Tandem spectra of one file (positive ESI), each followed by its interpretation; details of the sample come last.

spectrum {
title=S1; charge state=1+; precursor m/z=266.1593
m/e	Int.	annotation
60.0811	17
69.0339	16
85.0285	21
86.0601	29	C4H8NO+
87.0440	57	C4H7O2+
97.0284	19
98.0601	48	C5H8NO+
99.0440	16
104.0704	17
104.1069	580	C5H14NO+
105.1105	14
114.8929	39
116.0704	36	C5H10NO2+
127.0387	21
128.0704	12
182.0815	17
194.0809	15
212.0916	12
230.1021	48
248.1125	197
249.1157	12
266.1594	999	precursor
}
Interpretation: Tentatively C[N+](C)(C)CCOC1OC(CO)C(O)C(O)C1O or a related isomer (C11H24NO6, [M]+). Retention time: 0.3 min.
Possible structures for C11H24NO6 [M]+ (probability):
- C[N+](C)(C)CCOC1OC(CO)C(O)C(O)C1O 64%
- C[N+](C)(C)CCOCC1OC(O)C(O)C(O)C1O 4%
- none of these 32%

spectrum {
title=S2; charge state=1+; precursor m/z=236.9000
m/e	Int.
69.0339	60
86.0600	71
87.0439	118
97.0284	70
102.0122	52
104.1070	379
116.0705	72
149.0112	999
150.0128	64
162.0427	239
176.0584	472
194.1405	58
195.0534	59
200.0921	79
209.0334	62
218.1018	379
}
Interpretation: No annotation. Retention time: 0.3 min.

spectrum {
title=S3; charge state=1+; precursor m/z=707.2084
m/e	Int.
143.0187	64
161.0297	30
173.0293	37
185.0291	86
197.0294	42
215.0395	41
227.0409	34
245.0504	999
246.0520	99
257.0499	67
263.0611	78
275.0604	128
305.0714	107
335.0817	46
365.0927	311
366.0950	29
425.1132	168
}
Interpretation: Candidate ion formulas, none certain: C36H39N2O9S2+ (score 0.17, explains 100%); C35H35N2O14+ (score 0.12, explains 94%). Retention time: 0.3 min.

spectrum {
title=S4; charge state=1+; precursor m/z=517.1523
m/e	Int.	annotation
65.0289	27
109.9501	25
145.0498	30	C6H9O4+
162.0764	52
192.0392	453	C8H9NaO4+•
214.7769	29
292.1839	31
355.1004	401	C14H20NaO9+
356.1056	40
450.3699	34
517.1528	999	precursor
}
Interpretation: Tentative composition C20H30NaO14+. Retention time: 0.4 min.

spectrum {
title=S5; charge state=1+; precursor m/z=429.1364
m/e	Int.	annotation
136.0617	93
205.0477	82	C9H10NaO4+
267.0828	140	C11H16NaO6+
398.1001	20
425.4848	18
429.1367	999	precursor
}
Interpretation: Tentative composition C17H26NaO11+. Retention time: 0.4 min.
Possible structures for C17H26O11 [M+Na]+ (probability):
- 6beta-hydroxyloganin, COC(=O)C1=COC(OC2OC(CO)C(O)C(O)C2O)C2C(C)C(O)C(O)C12 6%
- COC(=O)C1=COC(OC2OC(CO)C(O)C(O)C2O)C2C(CO)CC(O)C12 4%
- none of these 90%

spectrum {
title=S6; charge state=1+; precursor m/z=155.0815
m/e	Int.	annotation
67.0546	25
72.9374	96
90.9477	40
94.0651	378	C6H8N+ (loss of CH3NO2)
110.0714	32
112.0756	999	C6H10NO+ (loss of HNCO)
113.0789	34
113.9636	157
131.9741	63
138.0549	71	C7H8NO2+ (loss of NH3)
155.0814	81	precursor
}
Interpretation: Ion C7H11N2O2+, likely [M+H]+ of C7H10N2O2; structure open. Retention time: 0.4 min.

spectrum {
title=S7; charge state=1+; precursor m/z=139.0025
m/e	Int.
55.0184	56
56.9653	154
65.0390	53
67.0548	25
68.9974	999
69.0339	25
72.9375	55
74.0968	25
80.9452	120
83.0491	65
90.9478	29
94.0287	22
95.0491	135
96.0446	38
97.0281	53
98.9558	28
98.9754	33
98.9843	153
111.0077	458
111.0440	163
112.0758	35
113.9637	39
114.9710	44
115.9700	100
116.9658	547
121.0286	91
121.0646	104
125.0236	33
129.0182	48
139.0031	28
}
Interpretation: Composition C6H3O4+; not identified further. Retention time: 0.5 min.

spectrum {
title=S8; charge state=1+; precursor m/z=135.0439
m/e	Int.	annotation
55.9348	49
56.9651	70
75.9355	119
76.9333	62
79.0543	229	C6H7+ (loss of C2O2)
89.0385	241	C7H5+ (loss of CH2O2)
93.9456	81
98.9758	58
107.0490	546	C7H7O+ (loss of CO)
107.0851	62
111.9565	55
115.9633	45
116.9611	71
117.0334	319	C8H5O+ (loss of H2O)
135.0442	999	precursor
}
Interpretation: Composition C8H7O2+; not identified further. A better scan would help confirm this. Retention time: 0.8 min.

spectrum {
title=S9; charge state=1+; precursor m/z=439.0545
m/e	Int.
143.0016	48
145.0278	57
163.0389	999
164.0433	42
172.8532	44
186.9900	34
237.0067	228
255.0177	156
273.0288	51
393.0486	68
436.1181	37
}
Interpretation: Likely calcium adduct ion: CaC17H19O11+. Retention time: 0.9 min.

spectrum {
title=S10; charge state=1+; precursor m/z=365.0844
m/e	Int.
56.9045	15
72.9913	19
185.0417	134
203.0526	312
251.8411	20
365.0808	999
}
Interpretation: Candidate ion formulas, none certain: C15H18NaO9+ (score 0.56, explains 70%); C21H17O4S+ (score 0.19, explains 70%). If right, neutral C15H18O9, [M+Na]+. Assuming C15H18NaO9+: assigned ions: 203.0526 C6H12NaO6+, 185.0417 C6H10NaO5+, 72.9913 C2HO3+. Retention time: 1.8 min.

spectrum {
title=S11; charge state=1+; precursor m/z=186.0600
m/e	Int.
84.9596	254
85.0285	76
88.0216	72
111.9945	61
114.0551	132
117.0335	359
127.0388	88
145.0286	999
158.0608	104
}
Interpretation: Low-mass fragments fit 114.0551 C5H8NO2+, 85.0285 C4H5O2+. Retention time: 1.9 min.

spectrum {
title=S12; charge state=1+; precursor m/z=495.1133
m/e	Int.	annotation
101.0236	121	C4H5O3+
199.0383	80	C12H7O3+
203.0337	999	C11H7O4+
204.0371	33
227.0345	122	C13H7O4+
245.0442	158	C13H9O5+
255.0282	89
261.0381	87
285.0388	32
303.0489	82	C15H11O7+
}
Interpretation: Tentative composition C22H23O13+. Retention time: 2.0 min.

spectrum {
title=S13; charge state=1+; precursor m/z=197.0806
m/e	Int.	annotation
73.0287	256	C3H5O2+
113.9635	46
125.0595	201	C7H9O2+ (loss of C3H4O2)
137.0595	25
151.0389	999	C8H7O3+ (loss of C2H6O)
151.0748	20
152.0420	42
174.9849	21
179.0702	291	C10H11O3+ (loss of H2O)
}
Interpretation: Tentatively beta-Hydroxypropiovanillone, COc1cc(C(=O)CCO)ccc1O (C10H12O4, [M+H]+). Likely class: Organooxygen compounds. Retention time: 2.1 min.
Possible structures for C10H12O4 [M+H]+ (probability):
- beta-Hydroxypropiovanillone, COc1cc(C(=O)CCO)ccc1O 57%
- 3-hydroxy-1-(3-hydroxy-4-methoxyphenyl)propan-1-one, COc1ccc(C(=O)CCO)cc1O 3%
- none of these 40%

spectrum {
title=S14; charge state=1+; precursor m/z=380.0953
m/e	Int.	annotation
91.9337	5
185.0420	115	C6H10NaO5+
186.0447	18
200.0314	26	C9H7NNaO3+
203.0532	5
217.0472	6
218.0426	188	C9H9NNaO4+
219.0460	7
362.3265	6
380.0951	999	precursor
}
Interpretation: Tentatively HMBOA + O-Hex, COc1ccc2c(c1)OC(OC1OC(CO)C(O)C(O)C1O)C(=O)N2 or a related isomer (C15H19NO9, [M+Na]+). Retention time: 2.3 min.
Possible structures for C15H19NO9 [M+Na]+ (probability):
- HMBOA + O-Hex, COc1ccc2c(c1)OC(OC1OC(CO)C(O)C(O)C1O)C(=O)N2 70%
- cyclo-dopa 5-O-glucoside, O=C(O)C1Cc2cc(OC3OC(CO)C(O)C(O)C3O)c(O)cc2N1 8%
- O=C1Nc2ccc(CO)cc2OC1OC1OC(CO)C(O)C(O)C1O 3%
- none of these 19%

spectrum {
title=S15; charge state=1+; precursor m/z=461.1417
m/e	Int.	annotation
145.0284	228	C9H5O2+
177.0546	790	C10H9O3+
205.0470	999	C9H10NaO4+
206.0506	26
266.0758	219	C11H15NaO6+•
267.0825	29
431.1332	23
461.1415	306	precursor
}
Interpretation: Ion C21H26NaO10+, likely [M+Na]+ of C21H26O10; structure open. Retention time: 2.5 min.
Possible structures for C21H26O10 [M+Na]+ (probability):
- COc1cc(C(=O)C(CO)Oc2c(OC)cc(C(O)C(O)CO)cc2OC)ccc1O (in silico) 13%
- none of these 87%

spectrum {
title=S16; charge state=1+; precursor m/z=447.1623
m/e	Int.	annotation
205.0470	339	C9H10NaO4+
250.0802	578	C11H15NaO5+•
270.9394	93
447.1623	999	precursor
}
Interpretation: Tentative composition C21H28NaO9+. Retention time: 2.5 min.
Possible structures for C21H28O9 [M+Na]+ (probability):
- COc1cc(C(O)C(CO)Oc2c(OC)cc(C(C)O)cc2OC)cc(OC)c1O 12%
- none of these 88%

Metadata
Source given for the study: C57BL/6N
Instrument: Q Exactive
Preparation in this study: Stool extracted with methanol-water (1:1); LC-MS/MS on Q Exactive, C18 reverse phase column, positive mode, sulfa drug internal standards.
Extract: methanol-water (1:1)
Method: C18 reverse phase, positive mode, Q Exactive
Latitude and longitude as deposited: 42.06 N, 87.67 W
Time: necropsy
Material: rodent bedding
Title: ONR Primary - Stool
Tags: sleep, GNPS, ONR, Stool, Metabolomics
MassIVE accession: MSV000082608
